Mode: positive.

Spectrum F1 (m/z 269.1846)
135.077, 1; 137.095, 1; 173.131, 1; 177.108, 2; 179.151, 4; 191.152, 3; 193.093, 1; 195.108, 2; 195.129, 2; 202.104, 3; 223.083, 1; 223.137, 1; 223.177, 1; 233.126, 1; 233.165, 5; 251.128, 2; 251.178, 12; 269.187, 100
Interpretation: Neutral losses: 2 H2O to 233.165. Tentative formulas, best first: C14H25N2O3+ 0.83. The first would be C14H24N2O3 as [M+H]+. If C14H25N2O3+: assigned ions: 251.178 C14H23N2O2+, 233.165 C14H21N2O+, 137.095 C9H13O+, 135.077 C4H11N2O3+. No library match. Retention time: 13.9 min.

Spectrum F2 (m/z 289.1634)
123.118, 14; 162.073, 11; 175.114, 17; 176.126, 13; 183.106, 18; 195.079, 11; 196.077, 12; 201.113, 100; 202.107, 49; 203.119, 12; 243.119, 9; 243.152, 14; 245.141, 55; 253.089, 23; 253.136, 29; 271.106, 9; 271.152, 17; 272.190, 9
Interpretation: Fragments with one fitting formula: 123.118 C9H15+. No formula scored well. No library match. Retention time: 13.9 min.

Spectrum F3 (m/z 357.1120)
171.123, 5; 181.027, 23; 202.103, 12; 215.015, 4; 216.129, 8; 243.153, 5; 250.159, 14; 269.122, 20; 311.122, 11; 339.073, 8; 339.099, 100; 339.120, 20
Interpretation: Tentative formulas, best first: C15H21N2O6S+ 0.37. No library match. Retention time: 14.0 min.

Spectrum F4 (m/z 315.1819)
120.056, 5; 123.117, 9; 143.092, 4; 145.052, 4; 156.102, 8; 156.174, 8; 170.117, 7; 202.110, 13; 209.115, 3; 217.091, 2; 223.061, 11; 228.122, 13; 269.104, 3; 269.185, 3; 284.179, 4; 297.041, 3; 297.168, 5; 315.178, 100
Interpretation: Fragments with one fitting formula: 143.092 C5H11N4O+, 123.117 C9H15+. No formula scored well. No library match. Retention time: 14.0 min.

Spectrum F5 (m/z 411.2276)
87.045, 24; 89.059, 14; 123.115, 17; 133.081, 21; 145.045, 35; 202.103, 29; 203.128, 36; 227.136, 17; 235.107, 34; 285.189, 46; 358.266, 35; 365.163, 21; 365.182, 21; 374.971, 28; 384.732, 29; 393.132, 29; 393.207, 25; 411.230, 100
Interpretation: Fragments with one fitting formula: 89.059 C4H9O2+, 87.045 C4H7O2+. Possible markers: 89.059 (polyethylene glycol unit). No formula scored well. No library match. Retention time: 14.1 min.

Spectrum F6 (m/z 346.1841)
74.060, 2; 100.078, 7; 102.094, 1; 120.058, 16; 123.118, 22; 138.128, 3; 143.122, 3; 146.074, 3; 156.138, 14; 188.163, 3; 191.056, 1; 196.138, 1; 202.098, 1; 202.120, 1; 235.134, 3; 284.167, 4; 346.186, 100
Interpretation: Fragments with one fitting formula: 138.128 C9H16N+, 123.118 C9H15+, 74.060 C3H8NO+. Tentative formulas, best first: C16H28NO7+ 0.29; C20H28NO2S+ 0.19. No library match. Retention time: 14.2 min.

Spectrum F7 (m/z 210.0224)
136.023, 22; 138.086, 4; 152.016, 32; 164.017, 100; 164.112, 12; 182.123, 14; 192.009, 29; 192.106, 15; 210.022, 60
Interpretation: Ion C9H8NO3S+, likely [M+H]+ of C9H7NO3S; structure open. (p = 0.89). Retention time: 14.4 min.
Peak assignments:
  210.022 = C9H8NO3S+ precursor
  164.017 = C8H6NOS+ (loss of CH2O2)
  152.016 = C7H6NOS+ (loss of C2H2O2)
  136.023 = C7H6NS+ (loss of C2H2O3)

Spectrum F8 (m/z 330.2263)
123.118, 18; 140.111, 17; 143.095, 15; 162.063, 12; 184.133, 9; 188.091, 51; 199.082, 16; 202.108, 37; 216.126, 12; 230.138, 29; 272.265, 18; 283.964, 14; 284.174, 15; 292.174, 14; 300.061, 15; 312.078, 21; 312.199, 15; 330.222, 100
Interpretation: Fragments with one fitting formula: 123.118 C9H15+. Tentative formulas, best first: C17H32NO5+ 0.16. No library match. Retention time: 14.4 min.

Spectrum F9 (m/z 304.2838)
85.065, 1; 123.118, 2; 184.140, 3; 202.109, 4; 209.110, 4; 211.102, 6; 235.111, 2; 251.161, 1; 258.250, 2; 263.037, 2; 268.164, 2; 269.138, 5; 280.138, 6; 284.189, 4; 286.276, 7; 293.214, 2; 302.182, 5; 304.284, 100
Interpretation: Tentative composition C17H38NO3+. Retention time: 14.5 min.

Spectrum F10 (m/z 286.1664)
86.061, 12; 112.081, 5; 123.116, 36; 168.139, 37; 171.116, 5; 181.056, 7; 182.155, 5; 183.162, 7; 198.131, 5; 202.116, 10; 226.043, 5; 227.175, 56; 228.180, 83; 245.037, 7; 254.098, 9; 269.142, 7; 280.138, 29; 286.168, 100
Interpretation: Fragments with one fitting formula: 123.116 C9H15+, 86.061 C4H8NO+. No formula scored well. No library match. Retention time: 14.5 min.

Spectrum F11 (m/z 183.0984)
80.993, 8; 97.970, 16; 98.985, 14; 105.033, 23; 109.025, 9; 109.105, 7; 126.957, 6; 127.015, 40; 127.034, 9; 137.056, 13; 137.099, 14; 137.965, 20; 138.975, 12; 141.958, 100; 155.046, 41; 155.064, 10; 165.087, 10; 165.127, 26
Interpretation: Tentative composition C6H11N6O+. The call may need more than this one scan. Retention time: 14.5 min.

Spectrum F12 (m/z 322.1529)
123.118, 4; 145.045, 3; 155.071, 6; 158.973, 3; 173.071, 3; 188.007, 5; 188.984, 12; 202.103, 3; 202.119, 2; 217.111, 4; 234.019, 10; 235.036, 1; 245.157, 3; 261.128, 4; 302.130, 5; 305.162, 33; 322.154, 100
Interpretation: Fragments with one fitting formula: 155.071 C8H11O3+, 123.118 C9H15+. No formula scored well. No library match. Retention time: 14.5 min.

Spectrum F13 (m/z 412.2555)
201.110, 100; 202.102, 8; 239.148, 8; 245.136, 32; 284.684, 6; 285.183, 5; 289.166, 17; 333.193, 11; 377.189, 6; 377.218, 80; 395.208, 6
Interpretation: Neutral losses: H2O + NH3 to 377.218. No formula scored well. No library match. Retention time: 14.5 min.

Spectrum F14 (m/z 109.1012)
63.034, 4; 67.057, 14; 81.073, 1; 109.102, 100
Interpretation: Tentative composition C8H13+. May be an in-source fragment. Retention time: 14.6 min.

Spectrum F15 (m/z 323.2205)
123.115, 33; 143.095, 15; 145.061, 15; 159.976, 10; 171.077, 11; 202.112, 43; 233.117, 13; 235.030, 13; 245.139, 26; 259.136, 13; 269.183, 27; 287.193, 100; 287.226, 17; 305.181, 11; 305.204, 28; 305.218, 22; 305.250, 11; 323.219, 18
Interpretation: Tentative composition C19H31O4+. A better scan would help confirm this. Some main peaks are unassigned, so the spectrum may be mixed. Retention time: 14.6 min.

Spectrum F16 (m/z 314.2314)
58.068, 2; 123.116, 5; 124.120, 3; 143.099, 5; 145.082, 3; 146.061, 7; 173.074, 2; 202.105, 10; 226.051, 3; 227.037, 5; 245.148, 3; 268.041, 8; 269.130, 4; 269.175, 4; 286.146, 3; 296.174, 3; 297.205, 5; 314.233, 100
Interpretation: Neutral losses: NH3 to 297.205, C2H7N to 269.175. No formula scored well. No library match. Retention time: 14.6 min.

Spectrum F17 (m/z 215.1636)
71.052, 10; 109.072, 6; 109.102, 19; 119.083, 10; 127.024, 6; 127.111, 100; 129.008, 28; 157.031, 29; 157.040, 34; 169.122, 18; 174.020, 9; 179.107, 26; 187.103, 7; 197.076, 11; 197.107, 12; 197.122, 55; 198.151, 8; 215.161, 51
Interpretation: Tentative composition C12H23O3+. Retention time: 14.7 min.

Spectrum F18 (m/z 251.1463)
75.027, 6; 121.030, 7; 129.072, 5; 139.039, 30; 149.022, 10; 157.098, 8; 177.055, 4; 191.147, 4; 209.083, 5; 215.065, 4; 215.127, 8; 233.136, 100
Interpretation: Neutral losses: H2O to 233.136. Tentative formulas, best first: C15H23OS+ 0.25. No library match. Retention time: 14.7 min.

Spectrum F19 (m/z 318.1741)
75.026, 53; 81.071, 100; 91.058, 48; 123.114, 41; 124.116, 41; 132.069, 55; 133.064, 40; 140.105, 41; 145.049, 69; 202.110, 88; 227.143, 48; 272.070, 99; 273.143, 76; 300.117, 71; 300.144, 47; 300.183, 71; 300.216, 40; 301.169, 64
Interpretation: No formula scored well. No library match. Retention time: 14.7 min.

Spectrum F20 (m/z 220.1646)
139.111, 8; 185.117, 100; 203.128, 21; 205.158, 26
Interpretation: Tentative formulas, best first: C9H22N3O3+ 0.22. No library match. Retention time: 14.8 min.

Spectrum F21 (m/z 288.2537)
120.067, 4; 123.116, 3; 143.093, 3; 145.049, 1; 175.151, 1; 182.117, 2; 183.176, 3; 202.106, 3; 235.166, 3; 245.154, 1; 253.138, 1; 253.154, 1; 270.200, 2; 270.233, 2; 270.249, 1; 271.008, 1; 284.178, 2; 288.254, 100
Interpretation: Ion formula C16H34NO3+; adduct and structure open. Retention time: 14.8 min.

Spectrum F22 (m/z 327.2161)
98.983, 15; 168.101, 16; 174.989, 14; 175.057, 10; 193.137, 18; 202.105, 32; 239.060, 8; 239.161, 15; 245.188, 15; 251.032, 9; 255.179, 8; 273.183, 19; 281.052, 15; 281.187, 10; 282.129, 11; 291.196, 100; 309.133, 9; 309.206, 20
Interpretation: Ion C18H31O5+, likely [M+H]+ of C18H30O5; structure open. Retention time: 14.9 min.

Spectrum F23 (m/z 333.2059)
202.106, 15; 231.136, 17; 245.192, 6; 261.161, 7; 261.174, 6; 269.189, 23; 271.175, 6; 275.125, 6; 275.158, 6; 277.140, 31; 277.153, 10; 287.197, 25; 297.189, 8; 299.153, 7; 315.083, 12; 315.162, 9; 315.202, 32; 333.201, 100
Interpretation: Neutral losses: CH2O2 + H2O to 269.189. No formula scored well. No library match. Retention time: 14.9 min.

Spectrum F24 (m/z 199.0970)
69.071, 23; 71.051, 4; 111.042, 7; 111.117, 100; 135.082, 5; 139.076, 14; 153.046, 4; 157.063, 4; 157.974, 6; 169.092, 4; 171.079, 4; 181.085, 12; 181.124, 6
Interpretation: Tentative composition C10H15O4+. (p = 0.86). Retention time: 15.0 min.
Peak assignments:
  181.085 = C10H13O3+ (loss of H2O)
  139.076 = C8H11O2+ (loss of C2H4O2)
  135.082 = C9H11O+ (loss of CH2O2 + H2O)
  111.117 = C8H15+ (loss of C2O4)
  69.071 = C5H9+

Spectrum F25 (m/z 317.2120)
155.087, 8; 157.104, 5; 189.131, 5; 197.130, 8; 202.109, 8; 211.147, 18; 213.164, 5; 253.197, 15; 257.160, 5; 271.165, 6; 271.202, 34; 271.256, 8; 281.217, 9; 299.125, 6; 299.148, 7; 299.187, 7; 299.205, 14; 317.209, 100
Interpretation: Ion formula C20H29O3+; adduct and structure open. Retention time: 15.0 min.

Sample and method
Mass spectrometer: TripleTOF 5600
Preparation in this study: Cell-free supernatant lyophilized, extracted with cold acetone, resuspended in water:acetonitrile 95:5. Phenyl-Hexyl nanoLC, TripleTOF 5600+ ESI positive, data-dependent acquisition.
Study design: Aspergillus sydowii was grown at optimal (1 M) and saturated (5.13 M) NaCl to study the metabolome under hypersaline stress. Culture supernatants were compared with their matching salt media controls without the fungus.
Run type: pooled QC
Method: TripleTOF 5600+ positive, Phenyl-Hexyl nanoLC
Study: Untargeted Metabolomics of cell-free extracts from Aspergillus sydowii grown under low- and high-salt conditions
